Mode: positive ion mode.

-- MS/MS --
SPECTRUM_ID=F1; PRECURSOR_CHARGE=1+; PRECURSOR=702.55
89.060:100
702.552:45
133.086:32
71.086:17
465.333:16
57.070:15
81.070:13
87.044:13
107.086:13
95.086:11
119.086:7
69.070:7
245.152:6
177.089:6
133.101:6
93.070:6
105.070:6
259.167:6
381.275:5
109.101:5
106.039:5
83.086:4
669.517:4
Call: Fragments with one fitting formula: 119.086 C9H11+, 107.086 C8H11+, 105.070 C8H9+, 95.086 C7H11+, 93.070 C7H9+, 89.060 C4H9O2+, 87.044 C4H7O2+, 81.070 C6H9+, 71.086 C5H11+. Often a marker: 89.060 (polyethylene glycol unit); isomers are possible. Formula: undetermined. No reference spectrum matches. tR 531 s.

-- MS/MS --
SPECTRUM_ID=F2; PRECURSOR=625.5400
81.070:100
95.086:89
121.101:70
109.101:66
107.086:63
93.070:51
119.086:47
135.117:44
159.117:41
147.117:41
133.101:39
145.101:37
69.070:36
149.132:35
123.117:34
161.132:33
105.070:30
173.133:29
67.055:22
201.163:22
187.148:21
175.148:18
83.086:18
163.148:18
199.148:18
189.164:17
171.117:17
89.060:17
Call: Fragments with one fitting formula: 173.133 C13H17+, 171.117 C13H15+, 163.148 C12H19+, 161.132 C12H17+, 149.132 C11H17+, 119.086 C9H11+, 109.101 C8H13+, 107.086 C8H11+, 105.070 C8H9+, 95.086 C7H11+, 93.070 C7H9+, 89.060 C4H9O2+, 83.086 C6H11+, 81.070 C6H9+. Often a marker: 89.060 (polyethylene glycol unit); isomers are possible. Formula: undetermined. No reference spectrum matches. tR 535 s.

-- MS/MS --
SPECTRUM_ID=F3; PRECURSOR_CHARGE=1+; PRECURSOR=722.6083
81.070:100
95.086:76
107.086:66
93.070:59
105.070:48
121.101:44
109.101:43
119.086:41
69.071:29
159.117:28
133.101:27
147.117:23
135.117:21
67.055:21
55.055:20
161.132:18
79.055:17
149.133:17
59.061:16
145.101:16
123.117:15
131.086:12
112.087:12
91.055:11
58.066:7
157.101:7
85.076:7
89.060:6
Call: Fragments with one fitting formula: 161.132 C12H17+, 157.101 C12H13+, 149.133 C11H17+, 131.086 C10H11+, 119.086 C9H11+, 112.087 C5H10N3+, 109.101 C8H13+, 107.086 C8H11+, 105.070 C8H9+, 95.086 C7H11+, 93.070 C7H9+, 91.055 C7H7+, 89.060 C4H9O2+, 85.076 C4H9N2+, 81.070 C6H9+, 79.055 C6H7+. Formula: undetermined. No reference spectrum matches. tR 529 s.

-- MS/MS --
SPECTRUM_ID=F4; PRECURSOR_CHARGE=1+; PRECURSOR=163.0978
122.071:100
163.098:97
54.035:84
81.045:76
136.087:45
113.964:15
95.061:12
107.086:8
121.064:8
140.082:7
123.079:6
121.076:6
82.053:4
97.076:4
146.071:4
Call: Fragments with one fitting formula: 136.087 C7H10N3+, 122.071 C6H8N3+, 121.076 C7H9N2+, 107.086 C8H11+, 95.061 C5H7N2+, 81.045 C4H5N2+. Formula: undetermined. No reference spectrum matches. tR 532 s.

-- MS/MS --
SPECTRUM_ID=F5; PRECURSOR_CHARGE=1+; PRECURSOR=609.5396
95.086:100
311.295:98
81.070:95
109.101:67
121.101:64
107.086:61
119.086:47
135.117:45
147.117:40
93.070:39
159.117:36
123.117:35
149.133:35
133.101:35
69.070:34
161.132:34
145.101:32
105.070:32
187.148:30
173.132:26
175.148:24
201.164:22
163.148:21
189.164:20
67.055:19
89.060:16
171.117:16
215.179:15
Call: Fragments with one fitting formula: 173.132 C13H17+, 171.117 C13H15+, 163.148 C12H19+, 161.132 C12H17+, 149.133 C11H17+, 119.086 C9H11+, 109.101 C8H13+, 107.086 C8H11+, 105.070 C8H9+, 95.086 C7H11+, 93.070 C7H9+, 89.060 C4H9O2+, 81.070 C6H9+, 69.070 C5H9+. Often a marker: 89.060 (polyethylene glycol unit); isomers are possible. Formula: undetermined. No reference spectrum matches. tR 533 s.

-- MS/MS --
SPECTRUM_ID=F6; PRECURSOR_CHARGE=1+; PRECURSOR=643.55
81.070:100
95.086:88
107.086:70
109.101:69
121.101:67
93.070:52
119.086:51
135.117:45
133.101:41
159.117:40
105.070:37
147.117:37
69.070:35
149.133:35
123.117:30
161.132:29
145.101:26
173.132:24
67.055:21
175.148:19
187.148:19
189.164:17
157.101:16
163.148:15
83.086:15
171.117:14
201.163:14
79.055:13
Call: Fragments with one fitting formula: 171.117 C13H15+, 163.148 C12H19+, 161.132 C12H17+, 149.133 C11H17+, 119.086 C9H11+, 109.101 C8H13+, 107.086 C8H11+, 105.070 C8H9+, 95.086 C7H11+, 93.070 C7H9+, 83.086 C6H11+, 81.070 C6H9+, 79.055 C6H7+. Formula: undetermined. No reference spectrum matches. tR 534 s.

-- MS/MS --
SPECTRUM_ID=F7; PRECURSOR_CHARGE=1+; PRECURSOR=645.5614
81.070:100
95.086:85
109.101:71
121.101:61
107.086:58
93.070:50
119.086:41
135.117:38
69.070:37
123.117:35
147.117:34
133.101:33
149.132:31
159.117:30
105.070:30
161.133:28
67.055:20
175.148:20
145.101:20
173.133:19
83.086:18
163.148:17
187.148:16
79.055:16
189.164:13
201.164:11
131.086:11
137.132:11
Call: Fragments with one fitting formula: 173.133 C13H17+, 163.148 C12H19+, 161.133 C12H17+, 149.132 C11H17+, 137.132 C10H17+, 131.086 C10H11+, 119.086 C9H11+, 109.101 C8H13+, 107.086 C8H11+, 105.070 C8H9+, 95.086 C7H11+, 93.070 C7H9+, 81.070 C6H9+, 79.055 C6H7+. Formula: undetermined. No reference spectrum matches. tR 531 s.

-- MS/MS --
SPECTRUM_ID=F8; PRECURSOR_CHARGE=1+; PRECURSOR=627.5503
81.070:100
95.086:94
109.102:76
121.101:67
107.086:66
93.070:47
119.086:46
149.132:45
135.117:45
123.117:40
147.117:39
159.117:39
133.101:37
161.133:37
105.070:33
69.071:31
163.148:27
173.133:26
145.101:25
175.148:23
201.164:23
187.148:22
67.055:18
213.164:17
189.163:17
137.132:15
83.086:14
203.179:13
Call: Fragments with one fitting formula: 173.133 C13H17+, 163.148 C12H19+, 161.133 C12H17+, 149.132 C11H17+, 137.132 C10H17+, 119.086 C9H11+, 109.102 C8H13+, 107.086 C8H11+, 105.070 C8H9+, 95.086 C7H11+, 93.070 C7H9+, 83.086 C6H11+, 81.070 C6H9+. Formula: undetermined. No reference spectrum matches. tR 535 s.

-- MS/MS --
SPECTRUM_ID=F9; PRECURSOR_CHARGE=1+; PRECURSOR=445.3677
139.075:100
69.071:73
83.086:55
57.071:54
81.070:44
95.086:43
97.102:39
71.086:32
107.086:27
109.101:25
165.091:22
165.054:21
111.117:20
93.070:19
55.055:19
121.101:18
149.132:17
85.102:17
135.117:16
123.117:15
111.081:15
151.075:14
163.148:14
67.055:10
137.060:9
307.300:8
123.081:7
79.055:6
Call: Fragments with one fitting formula: 163.148 C12H19+, 149.132 C11H17+, 123.081 C8H11O+, 111.117 C8H15+, 111.081 C7H11O+, 109.101 C8H13+, 107.086 C8H11+, 97.102 C7H13+, 95.086 C7H11+, 93.070 C7H9+, 85.102 C6H13+, 83.086 C6H11+, 81.070 C6H9+, 79.055 C6H7+, 71.086 C5H11+. Formula: undetermined. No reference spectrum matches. tR 534 s.

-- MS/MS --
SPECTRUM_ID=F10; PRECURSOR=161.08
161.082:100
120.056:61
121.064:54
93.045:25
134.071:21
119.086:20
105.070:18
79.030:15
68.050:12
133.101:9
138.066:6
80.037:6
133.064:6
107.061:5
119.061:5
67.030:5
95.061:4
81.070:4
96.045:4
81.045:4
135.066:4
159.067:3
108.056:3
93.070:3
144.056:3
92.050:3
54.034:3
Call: Fragments with one fitting formula: 107.061 C6H7N2+, 96.045 C5H6NO+, 95.061 C5H7N2+, 93.045 C5H5N2+, 81.070 C6H9+, 81.045 C4H5N2+, 79.030 C4H3N2+, 68.050 C4H6N+. Formula: undetermined. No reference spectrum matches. tR 530 s.

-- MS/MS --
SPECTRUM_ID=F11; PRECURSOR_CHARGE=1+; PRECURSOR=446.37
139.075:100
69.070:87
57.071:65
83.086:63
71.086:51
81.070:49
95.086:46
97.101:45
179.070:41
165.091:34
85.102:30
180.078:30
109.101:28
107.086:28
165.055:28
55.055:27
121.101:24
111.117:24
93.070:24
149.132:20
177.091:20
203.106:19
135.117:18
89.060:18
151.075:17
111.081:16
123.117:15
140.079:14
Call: Best ion formula, uncertain: C29H49O3+. The selected precursor is its M+1 isotope peak. (p = 0.50). tR 532 s.

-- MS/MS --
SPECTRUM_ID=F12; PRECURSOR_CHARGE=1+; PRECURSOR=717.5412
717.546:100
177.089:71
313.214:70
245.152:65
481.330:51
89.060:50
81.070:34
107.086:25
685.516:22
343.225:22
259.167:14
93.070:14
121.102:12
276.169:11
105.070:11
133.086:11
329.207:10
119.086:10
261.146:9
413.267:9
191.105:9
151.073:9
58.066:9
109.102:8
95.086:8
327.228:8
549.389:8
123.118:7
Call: Fragments with one fitting formula: 119.086 C9H11+, 109.102 C8H13+, 107.086 C8H11+, 105.070 C8H9+, 95.086 C7H11+, 93.070 C7H9+, 89.060 C4H9O2+, 81.070 C6H9+. Often a marker: 89.060 (polyethylene glycol unit); isomers are possible. Formula: undetermined. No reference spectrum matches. tR 529 s.

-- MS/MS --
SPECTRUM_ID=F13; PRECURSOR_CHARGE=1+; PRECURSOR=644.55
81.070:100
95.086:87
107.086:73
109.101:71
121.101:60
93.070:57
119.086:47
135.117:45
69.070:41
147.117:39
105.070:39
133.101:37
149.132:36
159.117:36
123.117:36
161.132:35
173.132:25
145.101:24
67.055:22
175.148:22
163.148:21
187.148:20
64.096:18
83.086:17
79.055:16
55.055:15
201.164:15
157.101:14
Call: Fragments with one fitting formula: 173.132 C13H17+, 163.148 C12H19+, 161.132 C12H17+, 149.132 C11H17+, 119.086 C9H11+, 109.101 C8H13+, 107.086 C8H11+, 105.070 C8H9+, 95.086 C7H11+, 93.070 C7H9+, 83.086 C6H11+, 81.070 C6H9+, 79.055 C6H7+, 69.070 C5H9+. Formula: undetermined. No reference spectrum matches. tR 533 s.

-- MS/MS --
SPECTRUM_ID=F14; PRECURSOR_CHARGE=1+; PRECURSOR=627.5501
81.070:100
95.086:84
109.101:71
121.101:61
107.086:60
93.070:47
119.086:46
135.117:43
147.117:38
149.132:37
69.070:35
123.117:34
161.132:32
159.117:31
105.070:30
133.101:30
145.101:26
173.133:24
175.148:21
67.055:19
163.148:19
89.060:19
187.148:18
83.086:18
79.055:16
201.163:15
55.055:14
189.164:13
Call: Fragments with one fitting formula: 173.133 C13H17+, 163.148 C12H19+, 161.132 C12H17+, 149.132 C11H17+, 119.086 C9H11+, 109.101 C8H13+, 107.086 C8H11+, 105.070 C8H9+, 95.086 C7H11+, 93.070 C7H9+, 89.060 C4H9O2+, 83.086 C6H11+, 81.070 C6H9+, 79.055 C6H7+, 69.070 C5H9+. Often a marker: 89.060 (polyethylene glycol unit); isomers are possible. Formula: undetermined. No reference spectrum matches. tR 532 s.

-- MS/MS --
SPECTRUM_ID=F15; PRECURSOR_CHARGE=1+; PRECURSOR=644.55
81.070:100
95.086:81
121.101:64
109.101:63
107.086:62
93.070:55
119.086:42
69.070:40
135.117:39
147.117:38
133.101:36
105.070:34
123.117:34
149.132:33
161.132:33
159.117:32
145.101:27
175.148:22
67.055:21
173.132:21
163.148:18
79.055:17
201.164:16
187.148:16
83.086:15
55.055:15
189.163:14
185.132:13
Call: Fragments with one fitting formula: 161.132 C12H17+, 149.132 C11H17+, 119.086 C9H11+, 109.101 C8H13+, 107.086 C8H11+, 105.070 C8H9+, 95.086 C7H11+, 93.070 C7H9+, 83.086 C6H11+, 81.070 C6H9+, 79.055 C6H7+, 69.070 C5H9+. Formula: undetermined. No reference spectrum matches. tR 530 s.

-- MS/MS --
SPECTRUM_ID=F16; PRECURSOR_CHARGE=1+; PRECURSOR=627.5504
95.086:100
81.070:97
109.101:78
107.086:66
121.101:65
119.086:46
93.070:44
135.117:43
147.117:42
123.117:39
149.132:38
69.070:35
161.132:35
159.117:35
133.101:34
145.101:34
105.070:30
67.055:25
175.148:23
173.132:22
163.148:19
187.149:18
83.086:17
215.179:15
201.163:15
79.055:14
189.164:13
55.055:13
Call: Fragments with one fitting formula: 173.132 C13H17+, 163.148 C12H19+, 161.132 C12H17+, 149.132 C11H17+, 119.086 C9H11+, 109.101 C8H13+, 107.086 C8H11+, 105.070 C8H9+, 95.086 C7H11+, 93.070 C7H9+, 83.086 C6H11+, 81.070 C6H9+, 69.070 C5H9+. Formula: undetermined. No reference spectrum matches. tR 531 s.

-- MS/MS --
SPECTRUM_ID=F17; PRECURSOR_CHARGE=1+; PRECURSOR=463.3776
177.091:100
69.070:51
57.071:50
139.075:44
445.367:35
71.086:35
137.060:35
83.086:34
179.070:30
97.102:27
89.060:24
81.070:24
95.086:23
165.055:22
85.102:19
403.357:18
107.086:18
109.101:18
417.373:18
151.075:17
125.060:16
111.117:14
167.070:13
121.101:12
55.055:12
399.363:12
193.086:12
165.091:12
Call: Fragments with one fitting formula: 125.060 C7H9O2+, 111.117 C8H15+, 109.101 C8H13+, 107.086 C8H11+, 97.102 C7H13+, 95.086 C7H11+, 89.060 C4H9O2+, 85.102 C6H13+, 83.086 C6H11+, 81.070 C6H9+, 71.086 C5H11+, 69.070 C5H9+. Often a marker: 89.060 (polyethylene glycol unit); isomers are possible. Formula: undetermined. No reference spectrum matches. tR 530 s.

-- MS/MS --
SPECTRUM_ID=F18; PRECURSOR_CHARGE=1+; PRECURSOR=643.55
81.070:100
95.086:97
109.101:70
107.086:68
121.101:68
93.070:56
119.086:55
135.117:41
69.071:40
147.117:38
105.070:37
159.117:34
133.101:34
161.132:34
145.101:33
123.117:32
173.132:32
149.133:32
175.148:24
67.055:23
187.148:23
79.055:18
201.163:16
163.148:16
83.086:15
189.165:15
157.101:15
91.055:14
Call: Fragments with one fitting formula: 173.132 C13H17+, 163.148 C12H19+, 161.132 C12H17+, 149.133 C11H17+, 119.086 C9H11+, 109.101 C8H13+, 107.086 C8H11+, 105.070 C8H9+, 95.086 C7H11+, 93.070 C7H9+, 91.055 C7H7+, 83.086 C6H11+, 81.070 C6H9+, 79.055 C6H7+. Formula: undetermined. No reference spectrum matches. tR 530 s.

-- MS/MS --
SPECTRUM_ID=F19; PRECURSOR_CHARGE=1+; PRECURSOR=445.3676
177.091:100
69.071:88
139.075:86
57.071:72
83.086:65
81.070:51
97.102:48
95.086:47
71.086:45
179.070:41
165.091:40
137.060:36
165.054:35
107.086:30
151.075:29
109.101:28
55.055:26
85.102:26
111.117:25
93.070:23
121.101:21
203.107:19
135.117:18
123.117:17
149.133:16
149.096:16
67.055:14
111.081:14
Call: Fragments with one fitting formula: 149.133 C11H17+, 111.117 C8H15+, 111.081 C7H11O+, 109.101 C8H13+, 107.086 C8H11+, 97.102 C7H13+, 95.086 C7H11+, 93.070 C7H9+, 85.102 C6H13+, 83.086 C6H11+, 81.070 C6H9+. Formula: undetermined. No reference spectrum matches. tR 531 s.

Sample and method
Source: Euphorbiaceae
MS platform: Q-Exactive Plus
Preparation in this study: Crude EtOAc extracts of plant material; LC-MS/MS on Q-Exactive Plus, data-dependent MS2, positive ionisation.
Sample metadata: extract: ethyl acetate; material: plant crude extract; method: Q-Exactive Plus, ddMS2, positive mode; setting: New Caledonia
Study: New Caledonian Euphorbiaceae part2
Accession: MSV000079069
